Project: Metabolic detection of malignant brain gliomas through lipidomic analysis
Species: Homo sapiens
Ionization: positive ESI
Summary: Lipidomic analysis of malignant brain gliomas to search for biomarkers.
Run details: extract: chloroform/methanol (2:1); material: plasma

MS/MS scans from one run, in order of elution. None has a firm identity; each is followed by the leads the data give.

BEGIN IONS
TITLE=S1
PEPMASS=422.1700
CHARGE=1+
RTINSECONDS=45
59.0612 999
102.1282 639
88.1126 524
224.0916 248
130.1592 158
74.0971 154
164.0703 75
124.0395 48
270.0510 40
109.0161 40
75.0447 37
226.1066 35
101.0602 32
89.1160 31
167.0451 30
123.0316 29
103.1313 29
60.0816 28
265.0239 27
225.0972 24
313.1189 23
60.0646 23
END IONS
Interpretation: Formula candidates: C23H24N3O5+, score 0.38. Low-mass fragments fit 102.1282 C6H16N+, 88.1126 C5H14N+, 59.0612 C2H7N2+.

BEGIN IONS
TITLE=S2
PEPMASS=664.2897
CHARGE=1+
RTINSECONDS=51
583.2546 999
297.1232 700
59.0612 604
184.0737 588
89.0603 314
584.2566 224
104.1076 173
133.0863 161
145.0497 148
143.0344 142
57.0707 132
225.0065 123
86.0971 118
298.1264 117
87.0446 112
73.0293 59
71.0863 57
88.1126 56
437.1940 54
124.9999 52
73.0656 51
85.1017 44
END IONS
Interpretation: Low-mass fragments fit 104.1076 C5H14NO+, 89.0603 C4H9O2+, 59.0612 C2H7N2+. Possible markers: 104.1076 (choline), 89.0603 (polyethylene glycol unit).

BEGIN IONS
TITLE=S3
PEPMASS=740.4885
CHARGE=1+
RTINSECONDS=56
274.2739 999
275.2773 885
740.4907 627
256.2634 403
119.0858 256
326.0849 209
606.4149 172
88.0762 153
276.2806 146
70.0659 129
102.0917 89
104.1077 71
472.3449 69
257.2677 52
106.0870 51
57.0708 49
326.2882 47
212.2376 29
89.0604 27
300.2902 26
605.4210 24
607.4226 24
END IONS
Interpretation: Low-mass fragments fit 119.0858 C9H11+, 88.0762 C4H10NO+, 70.0659 C4H8N+.

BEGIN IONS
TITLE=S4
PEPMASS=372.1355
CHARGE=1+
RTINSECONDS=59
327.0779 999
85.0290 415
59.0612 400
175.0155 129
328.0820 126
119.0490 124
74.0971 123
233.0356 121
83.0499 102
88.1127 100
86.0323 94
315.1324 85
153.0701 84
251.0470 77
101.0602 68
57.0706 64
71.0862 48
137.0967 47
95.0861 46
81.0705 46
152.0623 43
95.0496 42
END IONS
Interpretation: Formula candidates: C19H19FN3O4+, score 0.29. Neutral losses: C2H7N to 327.0779. Low-mass fragments fit 85.0290 C4H5O2+, 74.0971 C4H12N+, 59.0612 C2H7N2+.

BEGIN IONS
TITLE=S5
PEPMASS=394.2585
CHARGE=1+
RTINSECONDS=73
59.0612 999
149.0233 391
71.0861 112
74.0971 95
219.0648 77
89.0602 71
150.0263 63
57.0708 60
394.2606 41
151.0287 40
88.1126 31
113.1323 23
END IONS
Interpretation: Best ion formula, uncertain: C22H36NO5+. Much of the strong signal is not assigned to this ion.

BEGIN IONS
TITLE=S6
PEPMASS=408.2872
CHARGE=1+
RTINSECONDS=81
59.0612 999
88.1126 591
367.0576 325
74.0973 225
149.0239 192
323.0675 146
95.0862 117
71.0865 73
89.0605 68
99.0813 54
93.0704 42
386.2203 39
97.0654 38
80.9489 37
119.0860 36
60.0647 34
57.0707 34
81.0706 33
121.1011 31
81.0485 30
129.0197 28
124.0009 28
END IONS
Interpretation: Low-mass fragments fit 88.1126 C5H14N+, 74.0973 C4H12N+, 59.0612 C2H7N2+.

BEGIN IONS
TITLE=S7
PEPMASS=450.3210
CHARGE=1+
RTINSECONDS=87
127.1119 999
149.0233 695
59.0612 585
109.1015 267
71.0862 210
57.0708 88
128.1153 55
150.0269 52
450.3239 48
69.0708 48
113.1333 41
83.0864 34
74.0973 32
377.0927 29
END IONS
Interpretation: Best ion formula, uncertain: C26H44NO5+. Estimated probability 0.82.

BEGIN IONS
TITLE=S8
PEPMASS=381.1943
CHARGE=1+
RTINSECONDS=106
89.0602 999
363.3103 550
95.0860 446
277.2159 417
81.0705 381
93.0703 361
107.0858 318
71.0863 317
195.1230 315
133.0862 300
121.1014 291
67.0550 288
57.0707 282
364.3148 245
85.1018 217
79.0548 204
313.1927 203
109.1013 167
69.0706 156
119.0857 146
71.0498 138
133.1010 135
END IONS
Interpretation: Low-mass fragments fit 95.0860 C7H11+, 89.0602 C4H9O2+, 81.0705 C6H9+. Possible markers: 89.0602 (polyethylene glycol unit).
